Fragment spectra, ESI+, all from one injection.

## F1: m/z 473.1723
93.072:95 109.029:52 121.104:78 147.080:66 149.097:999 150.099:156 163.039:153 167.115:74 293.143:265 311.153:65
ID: Best ion formula, uncertain: C25H29O9+. It comes off at 7.1 min.
Chance of each structure for C25H30O10 [M+H-H2O]+: CC(C)(O)C1CC=C(C(=O)OCC2OC(Oc3ccc4ccc(=O)oc4c3)C(O)C(O)C2O)CC1 (in silico) (0.12) | none of these (0.88)

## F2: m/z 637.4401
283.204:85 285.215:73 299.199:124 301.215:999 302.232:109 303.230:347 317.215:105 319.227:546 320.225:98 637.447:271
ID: Best ion formula, uncertain: C40H61O6+. It comes off at 22.6 min.

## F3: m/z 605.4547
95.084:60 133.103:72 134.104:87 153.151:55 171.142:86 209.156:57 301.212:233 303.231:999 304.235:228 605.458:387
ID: Ion formula C40H61O4+; adduct and structure open. A better scan would help confirm this. It comes off at 22.6 min.

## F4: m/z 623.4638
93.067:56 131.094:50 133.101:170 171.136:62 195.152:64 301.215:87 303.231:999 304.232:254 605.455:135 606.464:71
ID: Best ion formula, uncertain: C40H63O5+. Another ion of the same compound would help confirm this. It comes off at 22.6 min.

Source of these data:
Organism: Eremophila lanceolata
MS platform: micrOTOF-Q II
Sample: material: leaf extract; phylogenetic clade: h12; setting: eremean
Title: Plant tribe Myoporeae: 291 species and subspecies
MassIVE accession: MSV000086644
